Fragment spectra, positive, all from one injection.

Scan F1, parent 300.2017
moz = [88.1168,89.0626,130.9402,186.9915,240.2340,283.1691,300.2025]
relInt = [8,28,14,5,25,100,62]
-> Best ion formula, uncertain: C12H30NO7+. A better scan would help confirm this. RT 1.6 min.

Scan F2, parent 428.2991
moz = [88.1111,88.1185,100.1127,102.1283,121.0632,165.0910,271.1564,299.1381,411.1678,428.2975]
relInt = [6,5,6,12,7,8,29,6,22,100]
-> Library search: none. No confident formula. By mass alone: 102.1283 C6H16N+, 100.1127 C6H14N+. RT 2.5 min.

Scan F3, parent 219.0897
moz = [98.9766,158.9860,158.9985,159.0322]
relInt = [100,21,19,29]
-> Likely metal adduct ion. Confidence 0.71. RT 2.4 min.

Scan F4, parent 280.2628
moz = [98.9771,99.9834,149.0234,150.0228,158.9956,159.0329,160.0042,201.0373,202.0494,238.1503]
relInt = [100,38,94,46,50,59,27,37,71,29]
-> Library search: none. No confident formula. RT 2.2 min.

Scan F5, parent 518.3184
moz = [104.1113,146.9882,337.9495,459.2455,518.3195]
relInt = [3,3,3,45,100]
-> Composition C24H50NNaO7P+; not identified further. This ion alone may not settle the call. RT 1.6 min.

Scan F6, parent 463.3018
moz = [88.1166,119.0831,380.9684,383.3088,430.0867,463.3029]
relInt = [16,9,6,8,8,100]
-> Best ion formula, uncertain: C25H44NaO6+. This ion alone may not settle the call. RT 1.6 min.

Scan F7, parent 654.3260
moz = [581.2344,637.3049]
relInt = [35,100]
annotation = ["","C33H51O8P2+ loss of NH3"]
-> [M+NH4]+ of C33H50O8P2; best candidate, uncertain: CC(C)(C)c1ccc(OP2(=O)OCC3(CO2)COP(=O)(Oc2ccc(C(C)(C)C)cc2C(C)(C)C)OC3)c(C(C)(C)C)c1. A better scan would help confirm this. Confidence 0.53. RT 2.6 min.
Possible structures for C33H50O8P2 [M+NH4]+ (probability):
- CC(C)(C)c1ccc(OP2(=O)OCC3(CO2)COP(=O)(Oc2ccc(C(C)(C)C)cc2C(C)(C)C)OC3)c(C(C)(C)C)c1: 0.53
- other: 0.47

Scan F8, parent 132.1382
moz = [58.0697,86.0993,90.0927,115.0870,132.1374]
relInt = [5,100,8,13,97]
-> Composition C7H18NO+; not identified further. A better scan would help confirm this. Much of the strong signal is not assigned to this ion. RT 2.5 min.

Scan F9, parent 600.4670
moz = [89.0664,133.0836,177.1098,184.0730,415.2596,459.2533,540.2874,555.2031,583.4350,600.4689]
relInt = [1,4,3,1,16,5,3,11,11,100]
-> Composition C30H66NO10+; not identified further. A better scan would help confirm this. RT 1.7 min.

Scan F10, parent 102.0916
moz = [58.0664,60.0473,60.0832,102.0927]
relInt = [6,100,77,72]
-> Best ion formula, uncertain: C5H12NO+. RT 1.5 min.

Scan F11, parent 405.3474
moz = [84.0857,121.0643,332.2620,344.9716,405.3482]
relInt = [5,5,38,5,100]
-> Composition C25H45N2O2+; not identified further. A better scan would help confirm this. RT 1.7 min.

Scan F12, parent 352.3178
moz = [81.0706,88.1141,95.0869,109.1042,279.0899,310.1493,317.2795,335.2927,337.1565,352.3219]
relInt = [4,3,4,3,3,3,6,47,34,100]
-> Best ion formula, uncertain: C22H42NO2+. A better scan would help confirm this. RT 2.1 min.

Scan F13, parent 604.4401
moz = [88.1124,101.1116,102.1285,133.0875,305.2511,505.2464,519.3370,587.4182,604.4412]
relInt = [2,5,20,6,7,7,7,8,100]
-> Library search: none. No confident formula. Losses from the precursor: NH3 to 587.4182. By mass alone: 102.1285 C6H16N+, 88.1124 C5H14N+. RT 1.6 min.

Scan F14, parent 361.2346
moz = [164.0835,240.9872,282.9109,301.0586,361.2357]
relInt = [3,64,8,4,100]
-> Best ion formula, uncertain: C20H34NaO4+. This ion alone may not settle the call. RT 2.3 min.

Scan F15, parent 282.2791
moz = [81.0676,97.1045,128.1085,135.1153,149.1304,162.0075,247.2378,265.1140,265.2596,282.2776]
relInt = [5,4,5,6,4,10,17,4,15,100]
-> Composition C18H36NO+; not identified further. A better scan would help confirm this. RT 2.7 min.

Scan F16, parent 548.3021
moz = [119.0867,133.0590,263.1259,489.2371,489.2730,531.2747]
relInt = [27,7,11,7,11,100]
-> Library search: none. No confident formula. RT 2.2 min.

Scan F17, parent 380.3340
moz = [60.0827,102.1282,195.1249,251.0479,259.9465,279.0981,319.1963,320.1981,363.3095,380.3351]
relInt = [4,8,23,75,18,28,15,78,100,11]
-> Best ion formula, uncertain: C20H46NO5+. A better scan would help confirm this. RT 1.8 min.

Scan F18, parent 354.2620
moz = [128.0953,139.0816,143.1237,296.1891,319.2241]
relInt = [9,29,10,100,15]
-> Best ion formula, uncertain: C20H36NO4+. A better scan would help confirm this. RT 2.3 min.

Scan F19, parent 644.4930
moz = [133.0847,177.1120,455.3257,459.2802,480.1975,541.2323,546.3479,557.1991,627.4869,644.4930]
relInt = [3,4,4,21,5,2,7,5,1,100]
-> Best ion formula, uncertain: C32H70NO11+. A better scan would help confirm this. RT 2.4 min.

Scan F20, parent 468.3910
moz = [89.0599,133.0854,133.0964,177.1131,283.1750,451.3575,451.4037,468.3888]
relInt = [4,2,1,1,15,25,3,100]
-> Composition C24H54NO7+; not identified further. RT 1.7 min.

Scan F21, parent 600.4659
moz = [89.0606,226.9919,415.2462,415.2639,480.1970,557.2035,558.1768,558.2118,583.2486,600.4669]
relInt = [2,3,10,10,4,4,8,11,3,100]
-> Best ion formula, uncertain: C30H66NO10+. RT 2.5 min.

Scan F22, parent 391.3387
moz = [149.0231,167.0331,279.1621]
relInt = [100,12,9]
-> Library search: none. No confident formula. RT 2.7 min.

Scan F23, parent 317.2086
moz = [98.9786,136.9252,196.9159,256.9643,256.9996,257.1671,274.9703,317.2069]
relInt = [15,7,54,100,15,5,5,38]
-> Best ion formula, uncertain: C18H30NaO3+. This ion alone may not settle the call. Much of the strong signal is not assigned to this ion. RT 1.5 min.

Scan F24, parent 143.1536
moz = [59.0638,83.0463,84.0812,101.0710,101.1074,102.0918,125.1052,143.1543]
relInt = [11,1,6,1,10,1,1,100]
annotation = ["","","C5H10N+ loss of C3H9N","","C5H13N2+ loss of C3H6","","","C8H19N2+ precursor"]
-> Ion C8H19N2+, likely [M+H]+ of C8H18N2; structure open. Confidence 0.87. RT 2.6 min.
Possible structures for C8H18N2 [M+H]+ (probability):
- N,N'-di(propan-2-yl)ethene-1,2-diamine, CC(C)NC=CNC(C)C: 0.06
- N,N'-di(propan-2-yl)ethanimidamide, CC(=NC(C)C)NC(C)C: 0.06
- other: 0.88

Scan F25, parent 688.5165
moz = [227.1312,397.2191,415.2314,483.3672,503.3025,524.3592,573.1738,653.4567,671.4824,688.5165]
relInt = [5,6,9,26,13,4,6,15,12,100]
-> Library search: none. No confident formula. RT 2.5 min.

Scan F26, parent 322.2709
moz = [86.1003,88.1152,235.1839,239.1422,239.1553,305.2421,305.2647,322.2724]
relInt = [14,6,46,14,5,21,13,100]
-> Best ion formula, uncertain: C18H37NNaO2+. This ion alone may not settle the call. RT 2.3 min.

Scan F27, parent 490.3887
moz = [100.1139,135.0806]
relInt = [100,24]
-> Best ion formula, uncertain: C30H52NO4+. A better scan would help confirm this. RT 2.4 min.

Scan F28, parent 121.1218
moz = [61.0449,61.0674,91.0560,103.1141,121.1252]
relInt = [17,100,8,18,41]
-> Best ion formula, uncertain: C6H17O2+. Much of the strong signal is not assigned to this ion. RT 2.4 min.

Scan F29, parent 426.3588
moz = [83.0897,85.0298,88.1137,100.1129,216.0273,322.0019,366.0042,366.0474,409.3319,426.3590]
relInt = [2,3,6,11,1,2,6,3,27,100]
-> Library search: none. No confident formula. By mass alone: 100.1129 C6H14N+. RT 1.8 min.

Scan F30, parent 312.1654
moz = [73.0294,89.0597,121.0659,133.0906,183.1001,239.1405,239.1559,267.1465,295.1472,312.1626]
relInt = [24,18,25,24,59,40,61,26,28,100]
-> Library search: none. No confident formula. Losses from the precursor: CH3NO to 267.1465. By mass alone: 89.0597 C4H9O2+. RT 2.8 min.

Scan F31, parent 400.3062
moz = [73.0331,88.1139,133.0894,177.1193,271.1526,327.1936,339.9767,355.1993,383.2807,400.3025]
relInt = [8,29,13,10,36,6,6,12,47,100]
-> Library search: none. No confident formula. Losses from the precursor: NH3 to 383.2807. RT 2.5 min.

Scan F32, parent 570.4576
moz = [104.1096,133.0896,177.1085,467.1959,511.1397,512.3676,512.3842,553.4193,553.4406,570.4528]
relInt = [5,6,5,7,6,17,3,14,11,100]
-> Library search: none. No confident formula. RT 1.8 min.

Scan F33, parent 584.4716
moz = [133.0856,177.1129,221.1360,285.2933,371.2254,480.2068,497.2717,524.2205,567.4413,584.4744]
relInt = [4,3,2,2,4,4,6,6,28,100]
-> Ion C30H66NO9+, likely [M+NH4]+ of C30H62O9; structure open. RT 2.4 min.

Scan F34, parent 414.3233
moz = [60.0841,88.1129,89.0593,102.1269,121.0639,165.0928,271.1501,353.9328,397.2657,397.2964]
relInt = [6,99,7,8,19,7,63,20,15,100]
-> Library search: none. No confident formula. By mass alone: 89.0593 C4H9O2+, 88.1129 C5H14N+. RT 1.5 min.

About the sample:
Organism: Homo sapiens
Study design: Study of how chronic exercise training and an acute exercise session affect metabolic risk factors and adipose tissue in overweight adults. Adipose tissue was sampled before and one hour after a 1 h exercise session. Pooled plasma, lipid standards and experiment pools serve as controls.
Treatment: one hour after acute exercise
Method: QTOF positive mode
Material: subcutaneous adipose tissue
Dataset: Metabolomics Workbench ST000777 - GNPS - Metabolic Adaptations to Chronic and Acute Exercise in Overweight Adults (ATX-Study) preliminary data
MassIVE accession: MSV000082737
